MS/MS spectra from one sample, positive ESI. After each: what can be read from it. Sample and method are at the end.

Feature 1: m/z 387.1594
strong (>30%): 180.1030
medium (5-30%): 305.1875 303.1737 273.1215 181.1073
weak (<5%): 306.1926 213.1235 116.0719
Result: Tentative formulas, best first: C17H27N2O6S+, score 0.13. Elutes at 3.3 min.

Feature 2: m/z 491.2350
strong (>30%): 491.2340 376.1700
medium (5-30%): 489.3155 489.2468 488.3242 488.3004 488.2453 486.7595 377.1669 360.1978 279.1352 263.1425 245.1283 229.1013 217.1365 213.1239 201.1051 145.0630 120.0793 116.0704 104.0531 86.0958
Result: C24H35N4O5S+; most likely C24H34N4O5S as [M+H]+. No structure assigned. Class: Polypeptides. Elutes at 3.3 min.
Ranked candidates for C24H34N4O5S [M+H]+: CSCCC(N)C(=O)N1CCCC1C(=O)NC(Cc1ccccc1)C(=O)N1CCCC1C(=O)O (in silico), p=22%; none of these, p=78%
Peak formulas, by exact mass: 86.0958 C5H12N+; 104.0531 C4H10NS+; 116.0704 C5H10NO2+; 145.0630 C8H7N3+•; 201.1051 C9H17N2OS+; 213.1239 C10H17N2O3+; 217.1365 C10H21N2OS+; 245.1283 C14H17N2O2+; 279.1352 C14H19N2O4+; 376.1700 C19H26N3O3S+ (C5H9NO2 lost); 491.2340 C24H35N4O5S+ precursor

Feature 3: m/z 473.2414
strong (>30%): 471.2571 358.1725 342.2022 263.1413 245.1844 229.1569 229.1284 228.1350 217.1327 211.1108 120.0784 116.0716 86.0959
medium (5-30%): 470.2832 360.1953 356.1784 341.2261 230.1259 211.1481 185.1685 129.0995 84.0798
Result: By mass alone: 116.0716 C5H10NO2+, 86.0959 C5H12N+. Commonly read as 86.0959 (leucine or isoleucine immonium), though other structures fit. Elutes at 3.4 min.

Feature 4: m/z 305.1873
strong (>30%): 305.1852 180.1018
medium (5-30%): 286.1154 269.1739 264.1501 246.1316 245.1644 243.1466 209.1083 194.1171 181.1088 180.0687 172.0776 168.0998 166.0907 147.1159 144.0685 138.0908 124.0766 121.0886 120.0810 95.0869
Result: Tentative composition C17H25N2O3+. This scan alone may not settle the call. Elutes at 3.4 min.
Peak formulas, by exact mass: 95.0869 C7H11+; 120.0810 C8H10N+ (C9H15NO3 lost); 121.0886 C8H11N+•; 124.0766 C7H10NO+ (C10H15NO2 lost); 138.0908 C8H12NO+ (C9H13NO2 lost); 144.0685 C9H8N2+•; 172.0776 C11H10NO+ (C6H15NO2 lost); 180.1018 C10H14NO2+ (C7H11NO lost); 194.1171 C11H16NO2+ (C6H9NO lost); 209.1083 C14H13N2+ (C3H12O3 lost); 245.1644 C15H21N2O+ (C2H4O2 lost); 305.1852 C17H25N2O3+ precursor

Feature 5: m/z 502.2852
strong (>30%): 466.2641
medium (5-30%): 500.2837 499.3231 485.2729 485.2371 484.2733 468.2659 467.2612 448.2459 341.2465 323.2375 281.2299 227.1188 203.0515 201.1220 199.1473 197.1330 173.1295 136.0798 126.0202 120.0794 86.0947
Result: [M+H]+ of C25H43NO7S; a weak lead is CC(CC(=O)NCCS(=O)(=O)O)C1CCC2C3C(O)CC4CC(O)CCC4(C)C3CC(O)C12C or something close to it. Elutes at 3.4 min.
Ranked candidates for C25H43NO7S [M+H]+: CC(CC(=O)NCCS(=O)(=O)O)C1CCC2C3C(O)CC4CC(O)CCC4(C)C3CC(O)C12C, p=14%; CC12CCC(O)CC1CC(O)C1C2CC(O)C2(C)C(CCCC(=O)NCCS(=O)(=O)O)CCC12, p=5%; none of these, p=81%
Peak formulas, by exact mass: 136.0798 C5H14NOS+; 197.1330 C15H17+; 199.1473 C15H19+; 281.2299 C18H33S+; 323.2375 C23H31O+ (C2H13NO6S lost); 341.2465 C23H33O2+ (C2H11NO5S lost); 466.2641 C25H40NO5S+ (2 H2O lost); 484.2733 C25H42NO6S+ (H2O lost)

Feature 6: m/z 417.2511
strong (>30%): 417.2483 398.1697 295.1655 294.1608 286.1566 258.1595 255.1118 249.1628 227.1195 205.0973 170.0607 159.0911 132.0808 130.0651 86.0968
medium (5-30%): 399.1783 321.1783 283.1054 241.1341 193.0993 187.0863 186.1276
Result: Tentative composition C22H33N4O4+. This scan alone may not settle the call. Elutes at 3.4 min.
Ranked candidates for C22H32N4O4 [M+H]+: CCC(C)C(NC(=O)C(Cc1c[nH]c2ccccc12)NC(=O)C(N)C(C)C)C(=O)O, p=11%; CC(C)CC(NC(=O)C(NC(=O)C(N)Cc1c[nH]c2ccccc12)C(C)C)C(=O)O, p=11%; CCC(C)C(NC(=O)C(NC(=O)C(N)Cc1c[nH]c2ccccc12)C(C)C)C(=O)O, p=4%; none of these, p=74%
Peak formulas, by exact mass: 86.0968 C5H12N+; 130.0651 C9H8N+; 132.0808 C9H10N+; 159.0911 C10H11N2+; 170.0607 C11H8NO+; 186.1276 C13H16N+; 187.0863 C11H11N2O+; 193.0993 C10H13N2O2+; 205.0973 C11H13N2O2+; 227.1195 C14H15N2O+ (C8H18N2O3 lost); 241.1341 C15H17N2O+ (C7H16N2O3 lost); 249.1628 C19H21+ (C3H12N4O4 lost); 255.1118 C15H15N2O2+ (C7H18N2O2 lost); 258.1595 C15H20N3O+ (C7H13NO3 lost); 286.1566 C16H20N3O2+ (C6H13NO2 lost); 294.1608 C20H22O2+•; 295.1655 C15H23N2O4+ (C7H10N2 lost); 417.2483 C22H33N4O4+ precursor

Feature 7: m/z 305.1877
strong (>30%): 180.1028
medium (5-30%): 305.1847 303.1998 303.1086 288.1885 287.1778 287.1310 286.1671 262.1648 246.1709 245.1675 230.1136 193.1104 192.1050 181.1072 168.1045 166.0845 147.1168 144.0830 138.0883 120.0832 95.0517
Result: Tentative composition C17H25N2O3+. This scan alone may not settle the call. Elutes at 3.4 min.

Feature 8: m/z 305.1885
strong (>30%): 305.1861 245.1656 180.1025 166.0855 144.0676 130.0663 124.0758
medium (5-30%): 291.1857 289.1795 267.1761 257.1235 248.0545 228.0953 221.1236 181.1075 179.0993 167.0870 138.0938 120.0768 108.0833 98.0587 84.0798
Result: Tentative composition C17H25N2O3+. This scan alone may not settle the call. Elutes at 3.4 min.
Peak formulas, by exact mass: 124.0758 C7H10NO+ (C10H15NO2 lost); 130.0663 C9H8N+ (C8H17NO3 lost); 144.0676 C9H8N2+•; 166.0855 C9H12NO2+ (C8H13NO lost); 180.1025 C10H14NO2+ (C7H11NO lost); 245.1656 C15H21N2O+ (C2H4O2 lost); 305.1861 C17H25N2O3+ precursor

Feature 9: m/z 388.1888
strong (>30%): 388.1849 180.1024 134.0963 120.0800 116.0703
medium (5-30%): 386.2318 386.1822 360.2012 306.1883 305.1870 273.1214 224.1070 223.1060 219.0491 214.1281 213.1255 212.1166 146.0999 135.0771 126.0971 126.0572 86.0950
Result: C20H26N3O5+; most likely C20H25N3O5 as [M+H]+. No structure assigned. Class: Carboxylic acids and derivatives. This scan alone may not settle the call. Elutes at 3.4 min.
Ranked candidates for C20H25N3O5 [M+H]+: O=CN1CCCC1C(=O)NC(Cc1ccccc1)C(=O)N1CCCC1C(=O)O (in silico), p=18%; none of these, p=82%
Peak formulas, by exact mass: 116.0703 C5H10NO2+; 120.0800 C8H10N+; 134.0963 C9H12N+; 135.0771 C4H11N2O3+; 180.1024 C10H14NO2+; 212.1166 C10H16N2O3+•; 213.1255 C10H17N2O3+ (C10H9NO2 lost); 224.1070 C15H14NO+ (C5H12N2O4 lost); 305.1870 C17H25N2O3+ (C3HNO2 lost); 388.1849 C20H26N3O5+ precursor

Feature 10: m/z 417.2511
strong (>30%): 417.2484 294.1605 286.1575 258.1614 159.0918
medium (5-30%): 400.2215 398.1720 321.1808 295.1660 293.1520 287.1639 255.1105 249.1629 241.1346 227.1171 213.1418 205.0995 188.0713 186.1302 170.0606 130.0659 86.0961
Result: [M+H]+ of C22H32N4O4; a weak lead is CCC(C)C(NC(=O)C(NC(=O)C(N)Cc1c[nH]c2ccccc12)C(C)C)C(=O)O or something close to it. Elutes at 3.4 min.
Ranked candidates for C22H32N4O4 [M+H]+: CC(C)CC(NC(=O)C(NC(=O)C(N)Cc1c[nH]c2ccccc12)C(C)C)C(=O)O, p=14%; CCC(C)C(NC(=O)C(NC(=O)C(N)Cc1c[nH]c2ccccc12)C(C)C)C(=O)O, p=10%; none of these, p=76%
Peak formulas, by exact mass: 86.0961 C5H12N+; 130.0659 C9H8N+; 159.0918 C10H11N2+; 170.0606 C11H8NO+; 188.0713 C11H10NO2+; 227.1171 C14H15N2O+ (C8H18N2O3 lost); 241.1346 C15H17N2O+ (C7H16N2O3 lost); 249.1629 C19H21+ (C3H12N4O4 lost); 255.1105 C10H15N4O4+ (C12H18 lost); 258.1614 C15H20N3O+ (C7H13NO3 lost); 287.1639 C18H23O3+ (C4H10N4O lost); 293.1520 C15H21N2O4+ (C7H12N2 lost); 321.1808 C17H25N2O4+ (C5H8N2 lost); 400.2215 C22H30N3O4+ (NH3 lost); 417.2484 C22H33N4O4+ precursor

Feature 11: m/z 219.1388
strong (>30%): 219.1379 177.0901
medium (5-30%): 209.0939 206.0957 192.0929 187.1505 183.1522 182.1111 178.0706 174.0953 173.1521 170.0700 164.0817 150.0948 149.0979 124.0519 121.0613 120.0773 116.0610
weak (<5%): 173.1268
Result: Ion formula C14H19O2+; adduct and structure open. This scan alone may not settle the call. Elutes at 3.2 min.

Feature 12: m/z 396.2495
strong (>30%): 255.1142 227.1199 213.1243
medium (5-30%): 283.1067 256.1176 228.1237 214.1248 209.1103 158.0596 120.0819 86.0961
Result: C20H34N3O5+; most likely C20H33N3O5 as [M+H]+. No structure assigned. Some main peaks are unassigned, so the spectrum may be mixed. Elutes at 3.4 min.

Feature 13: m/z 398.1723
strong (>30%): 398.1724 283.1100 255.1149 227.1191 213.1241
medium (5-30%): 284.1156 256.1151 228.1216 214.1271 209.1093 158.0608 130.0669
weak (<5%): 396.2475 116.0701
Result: C21H24N3O5+; most likely C21H23N3O5 as [M+H]+. No structure assigned. Elutes at 3.5 min.
Ranked candidates for C21H23N3O5 [M+H]+: O=C(Cc1c[nH]c2ccccc12)C(=O)N1CCCC1C(=O)N1CCCC1C(=O)O (in silico), p=21%; none of these, p=79%
Peak formulas, by exact mass: 116.0701 C5H10NO2+; 158.0608 C10H8NO+; 209.1093 C14H13N2+ (C7H11NO5 lost); 213.1241 C10H17N2O3+ (C11H7NO2 lost); 227.1191 C14H15N2O+ (C7H9NO4 lost); 255.1149 C15H15N2O2+ (C6H9NO3 lost); 283.1100 C16H15N2O3+ (C5H9NO2 lost); 398.1724 C21H24N3O5+ precursor

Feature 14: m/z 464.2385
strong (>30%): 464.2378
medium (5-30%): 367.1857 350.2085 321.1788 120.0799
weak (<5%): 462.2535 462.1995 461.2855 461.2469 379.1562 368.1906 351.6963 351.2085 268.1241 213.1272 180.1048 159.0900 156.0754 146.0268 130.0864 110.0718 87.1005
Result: [M+Na]+ of C21H35N3O7; a weak lead is COC(=O)CCC(=O)NC(CC(C)C)C(=O)NC(C(=O)N1CCCC1C(=O)O)C(C)C or something close to it. Class: Carboxylic acids and derivatives. Another ion of the same compound would help confirm this. Elutes at 3.3 min.
Peak formulas, by exact mass: 110.0718 C5H8N3+; 120.0799 C6H11NNa+; 130.0864 C6H12NO2+; 156.0754 C4H11N3NaO2+; 159.0900 C8H12N2Na+; 321.1788 C15H26N2NaO4+ (C6H9NO3 lost); 464.2378 C21H35N3NaO7+ precursor

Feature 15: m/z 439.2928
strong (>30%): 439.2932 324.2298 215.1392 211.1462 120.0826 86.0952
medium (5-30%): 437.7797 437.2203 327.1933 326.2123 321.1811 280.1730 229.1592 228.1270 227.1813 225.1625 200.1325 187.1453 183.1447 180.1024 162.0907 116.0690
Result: C22H39N4O5+; most likely C22H38N4O5 as [M+H]+. No structure assigned. Class: Polypeptides. This scan alone may not settle the call. Elutes at 3.4 min.
Ranked candidates for C22H38N4O5 [M+H]+: CCC(C)C(N)C(=O)N1CCCC1C(=O)NC(CC(C)C)C(=O)N1CCCC1C(=O)O (in silico), p=4%; CC(C)CC(N)C(=O)N1CCCC1C(=O)NC(CC(C)C)C(=O)N1CCCC1C(=O)O (in silico), p=4%; CCC(C)C(NC(=O)C1CCCN1C(=O)C(N)CC(C)C)C(=O)N1CCCC1C(=O)O (in silico), p=3%; none of these, p=89%
Peak formulas, by exact mass: 180.1024 C10H14NO2+; 187.1453 C9H19N2O2+; 200.1325 C13H16N2+•; 211.1462 C11H19N2O2+; 215.1392 C10H19N2O3+; 227.1813 C17H23+; 228.1270 C14H16N2O+•; 229.1592 C16H21O+; 321.1811 C17H25N2O4+ (C5H14N2O lost); 324.2298 C17H30N3O3+ (C5H9NO2 lost); 326.2123 C21H28NO2+ (CH11N3O3 lost); 327.1933 C16H27N2O5+ (C6H12N2 lost); 439.2932 C22H39N4O5+ precursor

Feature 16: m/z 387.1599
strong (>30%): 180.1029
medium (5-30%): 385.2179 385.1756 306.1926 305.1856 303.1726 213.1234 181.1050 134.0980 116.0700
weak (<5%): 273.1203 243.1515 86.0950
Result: By mass alone: 134.0980 C9H12N+, 116.0700 C5H10NO2+. Elutes at 3.3 min.

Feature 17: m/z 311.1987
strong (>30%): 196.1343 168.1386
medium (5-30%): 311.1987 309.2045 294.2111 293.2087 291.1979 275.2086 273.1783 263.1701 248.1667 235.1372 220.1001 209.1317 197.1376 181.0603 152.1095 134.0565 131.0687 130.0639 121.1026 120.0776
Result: C16H27N2O4+; most likely C16H26N2O4 as [M+H]+. No structure assigned. This scan alone may not settle the call. Elutes at 3.5 min.
Peak formulas, by exact mass: 121.1026 C9H13+ (C7H14N2O4 lost); 168.1386 C10H18NO+ (C6H9NO3 lost); 181.0603 C8H9N2O3+ (C8H18O lost); 196.1343 C11H18NO2+ (C5H9NO2 lost); 248.1667 C15H22NO2+ (CH5NO2 lost); 311.1987 C16H27N2O4+ precursor

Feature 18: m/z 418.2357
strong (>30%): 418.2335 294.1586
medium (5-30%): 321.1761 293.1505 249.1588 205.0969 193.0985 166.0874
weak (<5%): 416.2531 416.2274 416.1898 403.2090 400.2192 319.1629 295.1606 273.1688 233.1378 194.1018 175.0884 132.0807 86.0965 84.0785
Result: By mass alone: 132.0807 C9H10N+, 86.0965 C5H12N+. Elutes at 3.4 min.

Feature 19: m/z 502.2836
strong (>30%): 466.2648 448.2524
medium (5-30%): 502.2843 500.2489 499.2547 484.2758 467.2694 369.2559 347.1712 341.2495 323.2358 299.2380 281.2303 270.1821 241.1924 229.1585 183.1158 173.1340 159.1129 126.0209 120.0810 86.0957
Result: [M+H]+ of C25H43NO7S; a weak lead is CC(CC(=O)NCCS(=O)(=O)O)C1CCC2C3C(O)CC4CC(O)CCC4(C)C3CC(O)C12C or something close to it. Elutes at 3.4 min.
Ranked candidates for C25H43NO7S [M+H]+: CC(CC(=O)NCCS(=O)(=O)O)C1CCC2C3C(O)CC4CC(O)CCC4(C)C3CC(O)C12C, p=14%; none of these, p=86%
Peak formulas, by exact mass: 86.0957 C5H12N+; 120.0810 C8H10N+; 173.1340 C13H17+; 229.1585 C16H21O+; 281.2303 C18H33S+; 299.2380 C21H31O+; 323.2358 C23H31O+ (C2H13NO6S lost); 448.2524 C25H38NO4S+ (3 H2O lost); 466.2648 C25H40NO5S+ (2 H2O lost); 484.2758 C25H42NO6S+ (H2O lost); 502.2843 C25H44NO7S+ precursor

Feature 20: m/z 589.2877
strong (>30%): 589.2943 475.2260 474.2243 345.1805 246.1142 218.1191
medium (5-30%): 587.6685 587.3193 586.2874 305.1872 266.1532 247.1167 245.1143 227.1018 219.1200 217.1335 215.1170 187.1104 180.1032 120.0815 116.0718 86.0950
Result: C29H41N4O9+; most likely C29H40N4O9 as [M+H]+. No structure assigned. Elutes at 3.3 min.
Peak formulas, by exact mass: 116.0718 C5H10NO2+; 120.0815 C8H10N+; 180.1032 C10H14NO2+; 187.1104 C11H13N3+•; 215.1170 C13H15N2O+; 217.1335 C13H17N2O+; 218.1191 C13H16NO2+; 227.1018 C10H15N2O4+; 245.1143 C10H17N2O5+; 246.1142 C14H16NO3+; 305.1872 C17H25N2O3+; 474.2243 C24H32N3O7+ (C5H9NO2 lost); 475.2260 C28H31N2O5+ (CH10N2O4 lost); 589.2943 C29H41N4O9+ precursor

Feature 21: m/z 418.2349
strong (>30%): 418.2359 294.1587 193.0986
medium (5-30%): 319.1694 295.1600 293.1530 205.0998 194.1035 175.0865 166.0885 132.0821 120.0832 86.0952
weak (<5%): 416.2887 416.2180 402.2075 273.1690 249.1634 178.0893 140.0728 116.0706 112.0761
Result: By mass alone: 132.0821 C9H10N+, 116.0706 C5H10NO2+. Elutes at 3.4 min.

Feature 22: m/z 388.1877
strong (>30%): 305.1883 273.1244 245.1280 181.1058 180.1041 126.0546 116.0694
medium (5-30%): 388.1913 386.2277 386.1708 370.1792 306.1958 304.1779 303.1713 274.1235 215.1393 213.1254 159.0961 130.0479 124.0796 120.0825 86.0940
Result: C20H26N3O5+; most likely C20H25N3O5 as [M+H]+. No structure assigned. Elutes at 3.2 min.

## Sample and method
Organism: Mus musculus
Acquired on: maXis
Preparation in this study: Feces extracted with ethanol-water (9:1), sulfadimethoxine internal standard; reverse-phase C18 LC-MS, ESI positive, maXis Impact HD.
Time: 11 months
Strain: C57Bl/6
Method: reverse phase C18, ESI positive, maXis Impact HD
Genotype: Cd8a knockout
Treatment: high-fat diet
Extract: ethanol-water (9:1)
Antibiotics: none
Material: feces
Health: NASH, HCC, CD8KO
Title: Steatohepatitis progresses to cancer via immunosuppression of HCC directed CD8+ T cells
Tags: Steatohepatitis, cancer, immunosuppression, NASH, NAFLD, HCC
